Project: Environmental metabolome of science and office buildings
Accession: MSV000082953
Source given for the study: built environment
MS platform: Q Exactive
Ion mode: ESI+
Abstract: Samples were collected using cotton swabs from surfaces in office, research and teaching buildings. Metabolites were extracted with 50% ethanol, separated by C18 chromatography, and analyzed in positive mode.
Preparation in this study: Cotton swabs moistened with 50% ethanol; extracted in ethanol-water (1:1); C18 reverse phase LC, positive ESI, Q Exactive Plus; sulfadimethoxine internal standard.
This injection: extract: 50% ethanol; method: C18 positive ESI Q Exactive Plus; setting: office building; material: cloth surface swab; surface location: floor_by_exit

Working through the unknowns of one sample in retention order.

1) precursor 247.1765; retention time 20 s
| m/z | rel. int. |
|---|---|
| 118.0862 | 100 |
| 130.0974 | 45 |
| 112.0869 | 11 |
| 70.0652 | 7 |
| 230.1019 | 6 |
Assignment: Fragments with one fitting formula: 130.0974 C5H12N3O+, 118.0862 C5H12NO2+, 112.0869 C5H10N3+, 70.0652 C4H8N+. Tentative formulas, best first: C10H23N4O3+ 0.31.

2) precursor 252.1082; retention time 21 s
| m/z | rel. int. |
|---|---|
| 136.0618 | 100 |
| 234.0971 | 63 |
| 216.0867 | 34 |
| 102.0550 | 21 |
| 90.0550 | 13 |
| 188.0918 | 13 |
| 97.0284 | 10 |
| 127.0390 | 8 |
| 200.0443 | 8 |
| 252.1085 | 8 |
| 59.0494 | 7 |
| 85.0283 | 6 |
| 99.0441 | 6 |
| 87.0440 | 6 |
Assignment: Precursor loses H2O to 234.0971, 2 H2O to 216.0867, CH2O2 + H2O to 188.0918, C6H10O5 to 90.0550. Ion formula probably C9H18NO7+. Another ion of the same compound would help confirm this. (p = 0.85)

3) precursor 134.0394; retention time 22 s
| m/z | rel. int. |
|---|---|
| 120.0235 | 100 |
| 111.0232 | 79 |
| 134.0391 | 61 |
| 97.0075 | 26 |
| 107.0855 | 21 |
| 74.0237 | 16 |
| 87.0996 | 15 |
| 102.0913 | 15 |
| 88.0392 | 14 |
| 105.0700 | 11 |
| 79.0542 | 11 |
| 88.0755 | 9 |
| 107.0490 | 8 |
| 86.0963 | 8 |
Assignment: No annotation.

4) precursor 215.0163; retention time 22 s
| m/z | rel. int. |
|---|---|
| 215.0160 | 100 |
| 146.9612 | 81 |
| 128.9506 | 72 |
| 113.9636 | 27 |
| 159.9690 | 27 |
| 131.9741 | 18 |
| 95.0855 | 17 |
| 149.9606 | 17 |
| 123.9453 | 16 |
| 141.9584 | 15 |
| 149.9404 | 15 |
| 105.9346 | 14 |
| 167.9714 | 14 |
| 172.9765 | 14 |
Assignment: Reads as inorganic or metal-containing ion. (p = 0.80)

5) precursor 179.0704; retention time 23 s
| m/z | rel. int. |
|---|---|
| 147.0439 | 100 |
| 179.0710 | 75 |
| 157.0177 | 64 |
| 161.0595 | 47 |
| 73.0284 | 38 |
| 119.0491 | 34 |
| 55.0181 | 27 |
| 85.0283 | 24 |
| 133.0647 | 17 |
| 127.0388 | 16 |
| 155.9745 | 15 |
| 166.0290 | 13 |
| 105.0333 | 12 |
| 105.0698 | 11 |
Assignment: Precursor loses H2O to 161.0595, CH4O to 147.0439, CH2O2 to 133.0647, C2H4O2 to 119.0491. Fragments with one fitting formula: 127.0388 C6H7O3+, 105.0698 C8H9+, 85.0283 C4H5O2+, 73.0284 C3H5O2+, 55.0181 C3H3O+.

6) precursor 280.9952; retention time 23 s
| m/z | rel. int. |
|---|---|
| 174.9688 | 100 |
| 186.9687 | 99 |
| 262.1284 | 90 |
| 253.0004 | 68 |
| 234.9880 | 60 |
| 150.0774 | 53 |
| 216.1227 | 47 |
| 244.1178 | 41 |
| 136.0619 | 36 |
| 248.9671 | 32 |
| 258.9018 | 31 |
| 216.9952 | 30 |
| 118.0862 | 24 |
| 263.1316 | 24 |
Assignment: Likely iron adduct ion: FeC7H13O8+. (p = 0.77)

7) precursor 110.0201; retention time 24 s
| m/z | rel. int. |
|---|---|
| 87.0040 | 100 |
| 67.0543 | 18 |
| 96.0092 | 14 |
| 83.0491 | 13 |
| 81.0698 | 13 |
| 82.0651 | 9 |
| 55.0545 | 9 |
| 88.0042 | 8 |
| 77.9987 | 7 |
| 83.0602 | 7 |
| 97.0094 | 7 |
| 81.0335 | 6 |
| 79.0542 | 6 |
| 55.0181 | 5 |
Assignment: Likely magnesium adduct ion: MgC2H4N3O+. This scan alone may not settle the call. (p = 0.89)

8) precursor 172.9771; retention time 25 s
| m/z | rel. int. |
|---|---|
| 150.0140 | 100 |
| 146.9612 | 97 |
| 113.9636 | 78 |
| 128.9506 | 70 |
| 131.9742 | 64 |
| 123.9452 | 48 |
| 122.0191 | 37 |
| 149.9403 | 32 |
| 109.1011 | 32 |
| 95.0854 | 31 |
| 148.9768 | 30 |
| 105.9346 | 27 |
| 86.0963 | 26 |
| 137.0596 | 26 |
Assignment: Likely iron adduct ion: FeC4H7NO3+. (p = 0.95)

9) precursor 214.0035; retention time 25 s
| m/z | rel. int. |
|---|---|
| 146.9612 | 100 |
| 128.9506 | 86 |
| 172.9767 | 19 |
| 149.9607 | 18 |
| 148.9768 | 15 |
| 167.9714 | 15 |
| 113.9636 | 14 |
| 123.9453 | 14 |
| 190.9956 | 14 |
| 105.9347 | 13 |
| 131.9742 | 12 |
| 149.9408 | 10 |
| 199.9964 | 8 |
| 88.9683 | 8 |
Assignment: Reads as inorganic or metal-containing ion. (p = 0.80)

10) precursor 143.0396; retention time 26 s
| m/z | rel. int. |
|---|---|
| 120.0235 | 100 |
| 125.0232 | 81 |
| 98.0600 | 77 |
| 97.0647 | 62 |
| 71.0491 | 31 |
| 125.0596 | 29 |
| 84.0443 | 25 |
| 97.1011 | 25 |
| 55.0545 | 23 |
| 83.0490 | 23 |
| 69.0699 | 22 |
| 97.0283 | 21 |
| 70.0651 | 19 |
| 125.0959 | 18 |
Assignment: Fragments with one fitting formula: 98.0600 C5H8NO+, 97.0647 C6H9O+, 84.0443 C4H6NO+, 83.0490 C5H7O+, 71.0491 C4H7O+.

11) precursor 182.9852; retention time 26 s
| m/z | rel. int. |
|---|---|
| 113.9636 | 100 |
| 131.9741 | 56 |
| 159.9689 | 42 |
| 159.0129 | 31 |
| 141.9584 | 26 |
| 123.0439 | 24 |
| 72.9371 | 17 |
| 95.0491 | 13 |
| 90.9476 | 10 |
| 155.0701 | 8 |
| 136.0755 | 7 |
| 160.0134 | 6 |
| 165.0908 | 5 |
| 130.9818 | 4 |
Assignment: Likely iron adduct ion: FeC5H7N2O2+. (p = 0.93)

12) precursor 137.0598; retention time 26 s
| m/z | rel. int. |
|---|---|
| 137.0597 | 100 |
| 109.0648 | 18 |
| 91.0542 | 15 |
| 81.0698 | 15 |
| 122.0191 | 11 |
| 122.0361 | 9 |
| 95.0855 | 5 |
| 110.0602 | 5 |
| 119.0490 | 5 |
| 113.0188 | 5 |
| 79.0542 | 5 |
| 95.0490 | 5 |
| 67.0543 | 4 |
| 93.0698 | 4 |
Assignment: Precursor loses H2O to 119.0490, CO to 109.0648, C2H2O to 95.0490, CH2O2 to 91.0542. Main product ions: 109.0648 C7H9O+, 91.0542 C7H7+. Likely formula C8H8O2 ([M+H]+, ion C8H9O2+). (p = 0.78).
Possible structures for C8H8O2 [M+H]+ (probability): 4-ethylcyclohexa-3,5-diene-1,2-dione, CCC1=CC(=O)C(=O)C=C1 (0.05) | 3-ethylcyclohexa-3,5-diene-1,2-dione, CCC1=CC=CC(=O)C1=O (0.05) | 2,6-Dimethylbenzoquinone, CC1=CC(=O)C=C(C)C1=O (0.04) | something else (0.86)

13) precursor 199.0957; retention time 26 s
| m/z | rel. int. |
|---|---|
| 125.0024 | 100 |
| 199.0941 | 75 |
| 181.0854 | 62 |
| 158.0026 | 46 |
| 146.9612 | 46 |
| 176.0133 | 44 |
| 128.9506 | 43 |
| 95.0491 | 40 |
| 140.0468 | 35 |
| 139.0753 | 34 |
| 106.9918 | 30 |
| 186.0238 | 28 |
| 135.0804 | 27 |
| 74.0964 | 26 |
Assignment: Precursor loses H2O to 181.0854, C2H4O2 to 139.0753, CH2O2 + H2O to 135.0804. Fragments with one fitting formula: 139.0753 C8H11O2+, 135.0804 C9H11O+, 95.0491 C6H7O+.

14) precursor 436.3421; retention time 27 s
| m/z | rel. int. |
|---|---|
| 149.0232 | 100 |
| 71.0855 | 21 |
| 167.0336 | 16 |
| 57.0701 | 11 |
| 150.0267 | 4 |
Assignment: Fragments: 167.0336 C8H7O4+, 149.0232 C8H5O3+, 71.0855 C5H11+. Likely formula C26H42O4 ([M+NH4]+, ion C26H46NO4+). Class: Benzene and substituted derivatives. (p = 0.92).
Possible structures for C26H42O4 [M+NH4]+ (probability): Dinonyl phthalate, CCCCCCCCCOC(=O)c1ccccc1C(=O)OCCCCCCCCC (0.11) | Octyl decyl phthalate, CCCCCCCCCCOC(=O)c1ccccc1C(=O)OCCCCCCCC (0.05) | 1-O-heptyl 2-O-undecyl benzene-1,2-dicarboxylate, CCCCCCCCCCCOC(=O)c1ccccc1C(=O)OCCCCCCC (0.04) | bis(2-ethylheptyl) benzene-1,2-dicarboxylate, CCCCCC(CC)COC(=O)c1ccccc1C(=O)OCC(CC)CCCCC (0.03) | something else (0.77)

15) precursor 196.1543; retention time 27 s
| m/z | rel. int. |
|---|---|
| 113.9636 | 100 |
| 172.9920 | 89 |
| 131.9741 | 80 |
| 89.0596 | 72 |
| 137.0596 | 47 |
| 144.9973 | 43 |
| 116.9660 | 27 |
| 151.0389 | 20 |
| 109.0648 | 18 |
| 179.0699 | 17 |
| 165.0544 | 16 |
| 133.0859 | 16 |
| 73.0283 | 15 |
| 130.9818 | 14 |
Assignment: Fragments: 133.0859 C6H13O3+, 89.0596 C4H9O2+, 73.0283 C3H5O2+. Likely formula C8H18O4 ([M+NH4]+, ion C8H22NO4+). Some main peaks are unassigned, so the spectrum may be mixed.

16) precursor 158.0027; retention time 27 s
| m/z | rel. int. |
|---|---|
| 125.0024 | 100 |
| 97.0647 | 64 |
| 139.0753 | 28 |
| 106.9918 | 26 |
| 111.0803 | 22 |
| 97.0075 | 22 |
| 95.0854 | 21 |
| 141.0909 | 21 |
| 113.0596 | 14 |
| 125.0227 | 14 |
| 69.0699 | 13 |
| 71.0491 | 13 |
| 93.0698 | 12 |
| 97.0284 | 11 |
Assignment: Fragments with one fitting formula: 97.0284 C5H5O2+.

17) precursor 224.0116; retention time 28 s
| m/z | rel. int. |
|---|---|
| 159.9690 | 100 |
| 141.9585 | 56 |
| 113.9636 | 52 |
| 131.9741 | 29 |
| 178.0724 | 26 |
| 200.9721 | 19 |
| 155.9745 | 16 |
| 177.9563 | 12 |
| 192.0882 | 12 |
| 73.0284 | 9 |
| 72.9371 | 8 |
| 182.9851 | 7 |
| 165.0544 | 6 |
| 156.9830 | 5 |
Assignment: Likely iron adduct ion: FeC7H10N3O2+. (p = 0.86)

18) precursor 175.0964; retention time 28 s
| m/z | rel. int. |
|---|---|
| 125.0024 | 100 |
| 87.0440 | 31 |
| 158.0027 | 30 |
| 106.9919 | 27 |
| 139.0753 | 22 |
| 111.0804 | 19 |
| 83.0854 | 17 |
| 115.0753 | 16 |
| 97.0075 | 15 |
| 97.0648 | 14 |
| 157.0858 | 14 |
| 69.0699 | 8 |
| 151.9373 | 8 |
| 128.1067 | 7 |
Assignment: Precursor loses H2O to 157.0858, 2 H2O to 139.0753, C2H4O2 to 115.0753, CH2O2 + H2O to 111.0804. Fragments: 139.0753 C8H11O2+, 115.0753 C6H11O2+, 111.0804 C7H11O+, 97.0648 C6H9O+, 87.0440 C4H7O2+, 83.0854 C6H11+. Likely formula C8H14O4 ([M+H]+, ion C8H15O4+). Some main peaks are unassigned, so the spectrum may be mixed.

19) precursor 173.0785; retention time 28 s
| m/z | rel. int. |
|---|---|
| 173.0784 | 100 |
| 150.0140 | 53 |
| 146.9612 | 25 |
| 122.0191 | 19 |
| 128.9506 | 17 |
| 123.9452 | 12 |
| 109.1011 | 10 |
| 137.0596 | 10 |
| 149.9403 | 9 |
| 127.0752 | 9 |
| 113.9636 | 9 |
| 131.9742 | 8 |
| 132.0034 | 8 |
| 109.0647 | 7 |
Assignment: Reads as inorganic or metal-containing ion. This scan alone may not settle the call. (p = 0.78)

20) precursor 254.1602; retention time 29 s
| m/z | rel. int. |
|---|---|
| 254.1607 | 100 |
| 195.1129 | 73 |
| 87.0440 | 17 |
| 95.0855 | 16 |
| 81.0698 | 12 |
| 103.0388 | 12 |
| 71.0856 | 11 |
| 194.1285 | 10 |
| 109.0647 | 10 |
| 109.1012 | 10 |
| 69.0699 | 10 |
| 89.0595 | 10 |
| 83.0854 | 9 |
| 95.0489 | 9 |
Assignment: Likely formula C10H20O6 ([M+NH4]+, ion C10H24NO6+). This scan alone may not settle the call. (p = 0.81)

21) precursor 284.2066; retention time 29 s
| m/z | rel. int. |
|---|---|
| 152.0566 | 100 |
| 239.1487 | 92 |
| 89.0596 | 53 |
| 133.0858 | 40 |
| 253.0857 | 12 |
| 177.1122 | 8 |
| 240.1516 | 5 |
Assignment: Precursor loses C2H7N to 239.1487. Main product ions: 239.1487 C10H23O6+, 133.0858 C6H13O3+, 89.0596 C4H9O2+. Ion formula probably C12H30NO6+. (p = 0.58).
Possible structures for C12H26O6 [M+NH4]+ (probability): 3,6,9,12,15-Pentaoxaheptadecan-1-ol, CCOCCOCCOCCOCCOCCO (0.26) | something else (0.74)

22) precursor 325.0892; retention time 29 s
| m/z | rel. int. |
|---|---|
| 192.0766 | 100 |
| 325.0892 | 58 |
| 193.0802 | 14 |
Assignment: Ion formula C13H18NaO8+; adduct and structure open. Another ion of the same compound would help confirm this.

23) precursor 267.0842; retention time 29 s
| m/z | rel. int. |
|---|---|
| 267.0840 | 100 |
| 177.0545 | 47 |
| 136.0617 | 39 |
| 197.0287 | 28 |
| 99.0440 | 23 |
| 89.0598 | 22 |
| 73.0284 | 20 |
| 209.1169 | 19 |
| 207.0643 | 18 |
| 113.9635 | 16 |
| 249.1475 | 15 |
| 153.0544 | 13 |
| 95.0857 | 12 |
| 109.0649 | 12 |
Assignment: Precursor loses C2H4O2 to 207.0643. Fragments with one fitting formula: 153.0544 C8H9O3+, 136.0617 C5H6N5+, 99.0440 C5H7O2+, 89.0598 C4H9O2+, 73.0284 C3H5O2+.

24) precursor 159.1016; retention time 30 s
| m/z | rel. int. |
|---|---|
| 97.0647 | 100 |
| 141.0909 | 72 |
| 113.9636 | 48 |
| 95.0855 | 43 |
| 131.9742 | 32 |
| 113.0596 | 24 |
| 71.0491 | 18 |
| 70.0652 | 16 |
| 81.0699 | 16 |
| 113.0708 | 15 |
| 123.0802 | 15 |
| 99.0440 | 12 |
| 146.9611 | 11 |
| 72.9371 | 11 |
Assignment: Precursor loses H2O to 141.0909, 2 H2O to 123.0802, C2H6O to 113.0596, CH2O2 + H2O to 95.0855. Fragments with one fitting formula: 141.0909 C8H13O2+, 113.0596 C6H9O2+, 97.0647 C6H9O+, 95.0855 C7H11+, 71.0491 C4H7O+.

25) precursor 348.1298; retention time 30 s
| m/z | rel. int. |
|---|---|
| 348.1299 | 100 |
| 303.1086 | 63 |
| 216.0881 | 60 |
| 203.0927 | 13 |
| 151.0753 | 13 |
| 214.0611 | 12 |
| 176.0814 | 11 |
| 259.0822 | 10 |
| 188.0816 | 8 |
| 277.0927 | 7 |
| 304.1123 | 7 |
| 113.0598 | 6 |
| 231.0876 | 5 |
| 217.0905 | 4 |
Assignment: Precursor loses CH3NO to 303.1086, C5H8O4 to 216.0881. Fragments: 303.1086 C14H15N4O4+, 216.0881 C10H10N5O+. Likely formula C15H17N5O5 ([M+H]+, ion C15H18N5O5+). (p = 0.77).
Possible structures for C15H17N5O5 [M+H]+ (probability): Kinetin Riboside, OCC1OC(n2cnc3c(NCc4ccco4)ncnc32)C(O)C1O (0.20) | something else (0.80)

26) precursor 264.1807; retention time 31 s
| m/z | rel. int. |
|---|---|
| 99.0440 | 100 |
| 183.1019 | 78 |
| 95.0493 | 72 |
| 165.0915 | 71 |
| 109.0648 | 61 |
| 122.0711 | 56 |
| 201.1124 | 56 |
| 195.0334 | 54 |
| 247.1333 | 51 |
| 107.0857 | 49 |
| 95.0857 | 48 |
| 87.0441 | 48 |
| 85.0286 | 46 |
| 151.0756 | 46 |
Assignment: Ion formula probably C12H26NO5+. This scan alone may not settle the call. (p = 0.85)

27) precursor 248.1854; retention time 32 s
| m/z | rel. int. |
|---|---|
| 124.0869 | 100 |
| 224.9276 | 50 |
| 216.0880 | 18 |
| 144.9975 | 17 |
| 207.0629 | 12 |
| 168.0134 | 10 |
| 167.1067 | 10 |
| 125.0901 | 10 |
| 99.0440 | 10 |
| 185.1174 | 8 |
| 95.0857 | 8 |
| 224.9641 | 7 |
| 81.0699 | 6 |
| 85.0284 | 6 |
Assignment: Ion formula probably C12H26NO4+. This scan alone may not settle the call.

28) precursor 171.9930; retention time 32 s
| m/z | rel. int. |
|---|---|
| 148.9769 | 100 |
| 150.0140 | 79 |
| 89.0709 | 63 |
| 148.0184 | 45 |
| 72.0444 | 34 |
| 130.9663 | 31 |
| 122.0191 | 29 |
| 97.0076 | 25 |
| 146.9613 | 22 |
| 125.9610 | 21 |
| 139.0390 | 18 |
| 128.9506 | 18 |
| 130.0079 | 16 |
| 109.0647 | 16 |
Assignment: Reads as inorganic or metal-containing ion. This scan alone may not settle the call. (p = 0.78)

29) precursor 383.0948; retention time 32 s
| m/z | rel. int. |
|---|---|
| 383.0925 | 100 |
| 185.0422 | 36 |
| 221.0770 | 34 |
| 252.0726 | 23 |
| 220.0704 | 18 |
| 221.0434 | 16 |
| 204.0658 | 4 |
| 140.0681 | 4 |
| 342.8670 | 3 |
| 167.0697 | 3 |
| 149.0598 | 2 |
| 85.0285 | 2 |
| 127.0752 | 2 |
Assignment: [M+Na]+ of C15H20O10; a weak lead is COc1cc(C(=O)O)cc(CO)c1OC1OC(CO)C(O)C(O)C1O or something close to it. (p = 0.51)
